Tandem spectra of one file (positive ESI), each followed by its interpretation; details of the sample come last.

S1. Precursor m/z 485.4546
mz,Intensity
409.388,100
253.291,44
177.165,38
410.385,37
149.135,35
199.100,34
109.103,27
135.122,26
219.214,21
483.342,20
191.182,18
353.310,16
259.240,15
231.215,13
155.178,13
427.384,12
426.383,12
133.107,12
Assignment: Losses from the precursor: C3H9N to 426.383. Fragments with one fitting formula: 155.178 C11H23+. No formula scored well. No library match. Observed at 975 s.

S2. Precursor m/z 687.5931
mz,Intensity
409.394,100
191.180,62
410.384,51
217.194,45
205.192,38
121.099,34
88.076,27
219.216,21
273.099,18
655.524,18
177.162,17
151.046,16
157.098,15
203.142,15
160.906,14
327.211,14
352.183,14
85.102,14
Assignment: Fragments with one fitting formula: 88.076 C4H10NO+, 85.102 C6H13+. No formula scored well. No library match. Observed at 975 s.

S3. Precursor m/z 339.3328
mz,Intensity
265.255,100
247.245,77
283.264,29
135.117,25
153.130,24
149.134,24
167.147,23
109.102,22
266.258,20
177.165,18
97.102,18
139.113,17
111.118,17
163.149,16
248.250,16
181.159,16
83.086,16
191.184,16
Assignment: Fragments with one fitting formula: 139.113 C9H15O+, 135.117 C10H15+, 111.118 C8H15+, 109.102 C8H13+, 97.102 C7H13+, 83.086 C6H11+. No formula scored well. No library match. Observed at 975 s.

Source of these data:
Species: Euphorbia amygdaloides
Instrument: Maxis II q-TOF
Preparation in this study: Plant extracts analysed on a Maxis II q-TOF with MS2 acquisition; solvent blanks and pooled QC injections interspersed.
Material: stem
Project: Various plant parts
